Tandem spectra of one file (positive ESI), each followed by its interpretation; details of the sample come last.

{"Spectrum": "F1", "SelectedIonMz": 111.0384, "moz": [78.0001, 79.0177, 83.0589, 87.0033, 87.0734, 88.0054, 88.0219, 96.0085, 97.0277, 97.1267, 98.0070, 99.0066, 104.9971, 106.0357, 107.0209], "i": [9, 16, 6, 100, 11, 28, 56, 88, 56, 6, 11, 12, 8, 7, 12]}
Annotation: Not annotated. Observed at 3.9 min.

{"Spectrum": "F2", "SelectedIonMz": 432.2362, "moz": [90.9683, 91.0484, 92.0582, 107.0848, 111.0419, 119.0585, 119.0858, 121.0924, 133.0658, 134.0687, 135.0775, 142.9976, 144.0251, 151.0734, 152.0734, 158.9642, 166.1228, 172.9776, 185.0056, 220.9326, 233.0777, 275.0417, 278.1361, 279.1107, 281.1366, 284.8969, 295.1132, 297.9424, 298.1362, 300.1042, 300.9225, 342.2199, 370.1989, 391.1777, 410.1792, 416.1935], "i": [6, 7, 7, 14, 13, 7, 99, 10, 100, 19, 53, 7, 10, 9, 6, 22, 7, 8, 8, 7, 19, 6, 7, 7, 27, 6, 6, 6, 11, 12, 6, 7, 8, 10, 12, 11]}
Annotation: Ion formula probably C24H34NO6+. Observed at 3.9 min.

{"Spectrum": "F3", "SelectedIonMz": 324.1411, "moz": [74.9264, 81.0710, 121.0986, 123.1158, 124.1190, 130.8847, 136.0442, 155.0318, 156.0364, 157.0295, 174.0356, 193.8973, 197.1258, 215.9565, 244.1254, 256.0259, 262.9303, 263.0393, 264.0159, 267.3061, 268.0083, 270.7125, 277.1341, 278.1357, 278.8448, 279.0614, 279.9923, 280.9288, 289.1284, 298.8680, 303.1873, 318.1492, 318.8764, 324.1412], "i": [6, 16, 6, 13, 8, 8, 8, 100, 10, 8, 7, 7, 7, 8, 8, 11, 6, 13, 12, 7, 4, 5, 43, 7, 6, 6, 6, 8, 6, 10, 9, 9, 8, 26], "label": ["", "", "", "C9H15+", "", "", "", "C5H8NaO4+", "", "", "C4H9NNaO5+", "", "", "", "", "", "", "", "", "", "", "", "", "", "", "", "", "", "", "", "", "", "", "C14H23NNaO6+ (precursor)"]}
Annotation: C14H23NNaO6+; most likely C14H23NO6 as [M+Na]+. No structure assigned. Class: Fatty Acyls. A better scan would help confirm this. Observed at 3.9 min.

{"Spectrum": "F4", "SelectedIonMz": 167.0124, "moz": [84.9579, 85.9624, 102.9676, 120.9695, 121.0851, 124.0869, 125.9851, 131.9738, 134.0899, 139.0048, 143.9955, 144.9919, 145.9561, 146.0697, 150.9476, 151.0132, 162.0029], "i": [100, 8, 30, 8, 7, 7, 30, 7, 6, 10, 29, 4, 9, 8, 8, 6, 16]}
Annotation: Reads as inorganic or metal-containing ion. Observed at 4.0 min.

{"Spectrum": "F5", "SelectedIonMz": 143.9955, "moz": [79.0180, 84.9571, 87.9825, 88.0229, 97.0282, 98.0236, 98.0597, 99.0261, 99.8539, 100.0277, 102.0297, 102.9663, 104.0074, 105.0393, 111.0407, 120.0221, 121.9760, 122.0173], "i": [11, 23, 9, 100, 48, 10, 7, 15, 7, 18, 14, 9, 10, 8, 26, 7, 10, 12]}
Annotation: Low-mass fragments fit 79.0180 C5H3O+. Observed at 4.1 min.

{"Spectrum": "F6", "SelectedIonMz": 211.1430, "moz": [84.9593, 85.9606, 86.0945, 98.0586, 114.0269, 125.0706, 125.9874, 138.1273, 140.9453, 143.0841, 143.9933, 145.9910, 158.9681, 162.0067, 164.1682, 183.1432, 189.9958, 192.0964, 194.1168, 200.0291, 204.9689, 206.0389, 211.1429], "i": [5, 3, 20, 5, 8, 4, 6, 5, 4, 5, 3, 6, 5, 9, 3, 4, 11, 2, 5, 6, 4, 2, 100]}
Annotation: Ion formula probably C11H19N2O2+. Observed at 4.3 min.

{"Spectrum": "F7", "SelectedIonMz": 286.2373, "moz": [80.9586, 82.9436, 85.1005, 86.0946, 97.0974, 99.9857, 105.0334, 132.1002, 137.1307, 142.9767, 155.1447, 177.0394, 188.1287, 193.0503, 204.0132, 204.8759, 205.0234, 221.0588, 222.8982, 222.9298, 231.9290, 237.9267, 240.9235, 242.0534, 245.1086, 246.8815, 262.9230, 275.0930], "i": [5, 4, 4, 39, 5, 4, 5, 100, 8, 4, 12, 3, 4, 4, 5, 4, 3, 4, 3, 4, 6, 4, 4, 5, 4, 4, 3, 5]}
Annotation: The ion is C16H32NO3+. A better scan would help confirm this. Some main peaks are unassigned, so the spectrum may be mixed. Observed at 4.4 min.

{"Spectrum": "F8", "SelectedIonMz": 320.2209, "moz": [81.0667, 114.9099, 120.0800, 121.0828, 137.1313, 149.0530, 155.1422, 166.0570, 166.0849, 167.0870, 186.9922, 216.0356, 238.9491, 243.1278, 317.1029, 320.2206], "i": [4, 3, 68, 4, 3, 5, 7, 4, 100, 12, 4, 5, 3, 4, 3, 4], "label": ["", "", "C8H10N+", "", "", "", "C10H19O+", "", "C9H12NO2+", "", "", "", "", "", "", "C19H30NO3+ (precursor)"]}
Annotation: Tentatively Phe-C10:0, CCCCCCCCCC(=O)NC(Cc1ccccc1)C(=O)O or a related isomer (C19H29NO3, [M+H]+). Class: Carboxylic acids and derivatives. A better scan would help confirm this. Observed at 4.5 min.
Possible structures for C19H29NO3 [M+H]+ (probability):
  Phe-C10:0, CCCCCCCCCC(=O)NC(Cc1ccccc1)C(=O)O (0.39)
  2-(3,7-dimethyloctanoylamino)-3-phenylpropanoic acid, CC(C)CCCC(C)CC(=O)NC(Cc1ccccc1)C(=O)O (0.03)
  other (0.58)

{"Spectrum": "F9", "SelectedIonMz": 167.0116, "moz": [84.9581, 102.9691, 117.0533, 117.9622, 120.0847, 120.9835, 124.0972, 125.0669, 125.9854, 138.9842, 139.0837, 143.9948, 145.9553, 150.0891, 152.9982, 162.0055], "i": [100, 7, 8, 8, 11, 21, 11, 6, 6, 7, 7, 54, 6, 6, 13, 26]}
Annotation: Reads as inorganic or metal-containing ion. Observed at 4.6 min.

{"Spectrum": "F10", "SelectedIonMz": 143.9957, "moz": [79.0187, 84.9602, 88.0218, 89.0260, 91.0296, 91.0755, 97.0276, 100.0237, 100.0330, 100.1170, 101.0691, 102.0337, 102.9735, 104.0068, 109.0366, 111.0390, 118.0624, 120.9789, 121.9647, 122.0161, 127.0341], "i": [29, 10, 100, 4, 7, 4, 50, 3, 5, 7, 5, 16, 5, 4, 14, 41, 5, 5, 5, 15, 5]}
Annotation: No confident match or formula. Observed at 4.7 min.

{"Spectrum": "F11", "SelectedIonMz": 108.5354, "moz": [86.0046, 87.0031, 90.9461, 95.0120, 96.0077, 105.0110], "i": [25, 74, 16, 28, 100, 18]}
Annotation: Unassigned. Observed at 4.8 min.

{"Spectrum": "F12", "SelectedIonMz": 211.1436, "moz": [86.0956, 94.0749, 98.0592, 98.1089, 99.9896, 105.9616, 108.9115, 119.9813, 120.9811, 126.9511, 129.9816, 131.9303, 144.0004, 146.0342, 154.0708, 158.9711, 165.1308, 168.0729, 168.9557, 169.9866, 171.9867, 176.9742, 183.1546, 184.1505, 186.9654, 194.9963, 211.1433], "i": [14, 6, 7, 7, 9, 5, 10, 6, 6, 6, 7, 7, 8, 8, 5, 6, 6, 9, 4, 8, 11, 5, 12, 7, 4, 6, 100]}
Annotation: Ion formula probably C11H19N2O2+. Observed at 4.8 min.

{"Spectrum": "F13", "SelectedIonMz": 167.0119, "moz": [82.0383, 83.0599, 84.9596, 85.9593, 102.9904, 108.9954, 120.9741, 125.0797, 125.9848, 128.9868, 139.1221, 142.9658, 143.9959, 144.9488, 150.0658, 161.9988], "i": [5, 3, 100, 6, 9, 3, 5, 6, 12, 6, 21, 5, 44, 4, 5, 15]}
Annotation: Reads as inorganic or metal-containing ion. Observed at 5.1 min.

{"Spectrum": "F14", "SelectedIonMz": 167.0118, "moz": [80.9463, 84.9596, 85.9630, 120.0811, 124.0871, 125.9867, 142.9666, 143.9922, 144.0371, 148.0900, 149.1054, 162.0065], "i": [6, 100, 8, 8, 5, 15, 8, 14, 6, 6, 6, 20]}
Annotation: Reads as inorganic or metal-containing ion. Observed at 5.6 min.

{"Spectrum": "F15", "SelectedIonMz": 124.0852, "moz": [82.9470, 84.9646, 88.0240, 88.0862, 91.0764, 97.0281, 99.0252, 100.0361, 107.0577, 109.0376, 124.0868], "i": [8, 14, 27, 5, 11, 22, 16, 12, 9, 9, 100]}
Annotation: Precursor loses NH3 to 107.0577. Low-mass fragments fit 88.0862 C3H10N3+. Observed at 5.7 min.

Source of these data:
Source given for the study: Homo sapiens
Acquired on: maXis
Method: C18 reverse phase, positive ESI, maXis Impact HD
Strain: Propionibacterium acnes HL038PA1
Extract: SPE, 100% methanol elution
Medium: tryptic soy broth
Setting: anaerobic
Material: culture supernatant
Data set: HMP cultures full set
